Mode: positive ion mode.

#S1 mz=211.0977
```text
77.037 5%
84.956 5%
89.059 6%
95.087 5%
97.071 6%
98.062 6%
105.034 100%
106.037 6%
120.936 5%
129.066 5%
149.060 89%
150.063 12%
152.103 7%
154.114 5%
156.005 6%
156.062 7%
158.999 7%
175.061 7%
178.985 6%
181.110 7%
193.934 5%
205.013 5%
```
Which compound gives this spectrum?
[M+H]+ of C11H14O4; best candidate, uncertain: 2-(2-Hydroxyethoxy)ethyl benzoate, O=C(OCCOCCO)c1ccccc1. Class: Benzene and substituted derivatives. This scan alone may not settle the call. Estimated probability 0.66. It comes off at 0.6 min.
Structure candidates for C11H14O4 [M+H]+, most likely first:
66% 2-(2-Hydroxyethoxy)ethyl benzoate, O=C(OCCOCCO)c1ccccc1
34% not listed

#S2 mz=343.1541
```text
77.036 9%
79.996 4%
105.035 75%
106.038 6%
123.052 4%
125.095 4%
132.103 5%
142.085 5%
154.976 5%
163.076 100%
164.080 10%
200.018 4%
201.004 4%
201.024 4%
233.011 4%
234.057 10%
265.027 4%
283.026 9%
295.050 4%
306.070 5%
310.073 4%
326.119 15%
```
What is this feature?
Fragment formulas: 163.076 C10H11O2+, 105.035 C7H5O+. Likely Di(propylene glycol) dibenzoate, CC(COCC(C)OC(=O)c1ccccc1)OC(=O)c1ccccc1 or a close isomer (C20H22O5, [M+H]+). Estimated probability 0.75. It comes off at 0.6 min.
Structure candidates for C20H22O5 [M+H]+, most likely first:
43% Di(propylene glycol) dibenzoate, CC(COCC(C)OC(=O)c1ccccc1)OC(=O)c1ccccc1
11% 3-(2-benzoyloxypropoxy)propyl benzoate, CC(COCCCOC(=O)c1ccccc1)OC(=O)c1ccccc1
11% 3-(3-benzoyloxypropoxy)propyl benzoate, O=C(OCCCOCCCOC(=O)c1ccccc1)c1ccccc1
11% 2-(2-benzoyloxypropoxy)propyl benzoate, CC(COC(=O)c1ccccc1)OCC(C)OC(=O)c1ccccc1
24% not listed

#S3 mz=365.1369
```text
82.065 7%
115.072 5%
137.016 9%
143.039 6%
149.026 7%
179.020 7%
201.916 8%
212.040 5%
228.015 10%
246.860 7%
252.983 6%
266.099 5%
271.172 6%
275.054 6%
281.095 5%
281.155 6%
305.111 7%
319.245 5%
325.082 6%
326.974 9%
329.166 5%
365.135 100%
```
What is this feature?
Tentative composition C20H22NaO5+. This scan alone may not settle the call. It comes off at 0.6 min.

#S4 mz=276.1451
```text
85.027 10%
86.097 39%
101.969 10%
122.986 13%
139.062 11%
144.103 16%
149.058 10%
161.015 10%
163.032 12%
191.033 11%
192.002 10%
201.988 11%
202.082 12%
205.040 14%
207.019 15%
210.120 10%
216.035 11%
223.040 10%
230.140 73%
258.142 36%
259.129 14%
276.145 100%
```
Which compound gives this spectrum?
Losses from the precursor: CH2O2 to 230.140, C5H8O4 to 144.103. Ion formula C12H22NO6+; adduct and structure open. This scan alone may not settle the call. It comes off at 0.7 min.

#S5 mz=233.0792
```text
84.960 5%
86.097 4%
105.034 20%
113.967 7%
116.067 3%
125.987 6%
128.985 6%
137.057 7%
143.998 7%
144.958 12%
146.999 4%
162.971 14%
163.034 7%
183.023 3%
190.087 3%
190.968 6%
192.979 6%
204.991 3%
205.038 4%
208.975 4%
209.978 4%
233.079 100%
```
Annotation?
Fragments with one fitting formula: 86.097 C5H12N+. Possible markers: 86.097 (leucine or isoleucine immonium). It comes off at 0.7 min.

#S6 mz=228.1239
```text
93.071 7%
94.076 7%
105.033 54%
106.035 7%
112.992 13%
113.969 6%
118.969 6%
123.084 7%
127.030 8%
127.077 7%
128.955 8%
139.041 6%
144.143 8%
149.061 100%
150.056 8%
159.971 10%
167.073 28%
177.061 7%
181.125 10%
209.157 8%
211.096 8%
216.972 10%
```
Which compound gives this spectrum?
Ion formula C11H18NO4+; adduct and structure open. This scan alone may not settle the call. Much of the strong signal is not assigned to this ion. It comes off at 0.7 min.

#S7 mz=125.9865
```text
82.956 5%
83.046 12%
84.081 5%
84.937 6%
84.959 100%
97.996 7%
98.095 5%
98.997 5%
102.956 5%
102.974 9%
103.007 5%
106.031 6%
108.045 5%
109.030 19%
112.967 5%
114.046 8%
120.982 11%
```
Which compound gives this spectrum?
Reads as inorganic or metal-containing ion. Estimated probability 0.80. It comes off at 0.8 min.

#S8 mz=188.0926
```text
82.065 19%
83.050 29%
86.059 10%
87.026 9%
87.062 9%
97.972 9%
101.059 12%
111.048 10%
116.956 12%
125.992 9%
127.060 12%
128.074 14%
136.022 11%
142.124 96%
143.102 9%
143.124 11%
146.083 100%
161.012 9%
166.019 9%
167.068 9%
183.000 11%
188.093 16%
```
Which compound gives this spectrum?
Losses from the precursor: C2H2O to 146.083. Assigned ions: 83.050 C5H7O+, 82.065 C5H8N+. C8H14NO4+; most likely C8H13NO4 as [M+H]+. No structure assigned. Much of the strong signal is not assigned to this ion. It comes off at 0.8 min.

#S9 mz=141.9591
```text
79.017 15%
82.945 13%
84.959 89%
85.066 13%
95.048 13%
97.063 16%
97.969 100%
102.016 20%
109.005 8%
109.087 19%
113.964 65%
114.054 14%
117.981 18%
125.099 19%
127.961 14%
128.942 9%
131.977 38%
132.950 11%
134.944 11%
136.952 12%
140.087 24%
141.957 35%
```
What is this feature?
Losses from the precursor: CO to 113.964, CO2 to 97.969. It comes off at 0.8 min.

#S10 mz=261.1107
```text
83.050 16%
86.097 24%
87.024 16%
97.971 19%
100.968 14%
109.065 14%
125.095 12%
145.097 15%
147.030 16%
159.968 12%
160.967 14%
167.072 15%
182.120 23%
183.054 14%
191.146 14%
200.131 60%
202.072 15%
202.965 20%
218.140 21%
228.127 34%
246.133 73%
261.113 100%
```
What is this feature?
Fragments with one fitting formula: 145.097 C6H13N2O2+, 86.097 C5H12N+, 83.050 C5H7O+. Possible markers: 86.097 (leucine or isoleucine immonium). It comes off at 0.8 min.

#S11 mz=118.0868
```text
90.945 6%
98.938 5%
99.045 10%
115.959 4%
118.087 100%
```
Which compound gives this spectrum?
Ion formula C5H12NO2+; adduct and structure open. It comes off at 0.8 min.

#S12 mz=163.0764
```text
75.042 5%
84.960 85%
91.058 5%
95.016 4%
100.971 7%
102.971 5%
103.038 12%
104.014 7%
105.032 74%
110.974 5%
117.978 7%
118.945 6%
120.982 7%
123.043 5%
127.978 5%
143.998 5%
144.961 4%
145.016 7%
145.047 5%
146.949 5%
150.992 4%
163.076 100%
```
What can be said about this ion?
Ion formula C10H11O2+; adduct and structure open. This scan alone may not settle the call. It comes off at 0.8 min.

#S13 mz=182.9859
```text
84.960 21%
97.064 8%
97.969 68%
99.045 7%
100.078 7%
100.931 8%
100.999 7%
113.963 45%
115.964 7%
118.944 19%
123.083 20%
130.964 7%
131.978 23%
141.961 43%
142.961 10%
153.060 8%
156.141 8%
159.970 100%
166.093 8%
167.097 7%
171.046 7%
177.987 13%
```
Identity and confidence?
Reads as inorganic or metal-containing ion. This scan alone may not settle the call. Estimated probability 0.78. It comes off at 0.8 min.

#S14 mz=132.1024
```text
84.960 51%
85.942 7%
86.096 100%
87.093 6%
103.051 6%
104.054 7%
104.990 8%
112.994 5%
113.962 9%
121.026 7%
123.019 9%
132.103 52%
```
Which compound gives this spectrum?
Losses from the precursor: CH2O2 to 86.096. Tentatively Leucine, CC(C)CC(N)C(=O)O or a related isomer (C6H13NO2, [M+H]+). Class: Carboxylic acids and derivatives. This scan alone may not settle the call. Estimated probability 0.57. It comes off at 1.1 min.
Structure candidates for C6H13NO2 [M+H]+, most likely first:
57% Leucine, CC(C)CC(N)C(=O)O
5% Isoleucine, CCC(C)C(N)C(=O)O
38% not listed

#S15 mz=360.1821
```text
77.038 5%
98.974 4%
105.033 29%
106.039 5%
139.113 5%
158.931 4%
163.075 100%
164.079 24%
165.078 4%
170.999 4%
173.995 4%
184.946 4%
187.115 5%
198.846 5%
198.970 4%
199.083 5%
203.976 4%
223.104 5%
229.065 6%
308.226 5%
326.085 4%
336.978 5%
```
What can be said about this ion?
Ion formula C20H26NO5+; adduct and structure open. This scan alone may not settle the call. Estimated probability 0.90. It comes off at 1.1 min.

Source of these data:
Organism or sample type: Homo sapiens
Instrument: maXis
Recent antibiotic use: <1 week
Extract: ethanol extraction
Material: stool
Title: CMI - UVA Fecal Metabolomics 10.11.2018
Tags: CMI, GNPS, Fecal, Metabolomics
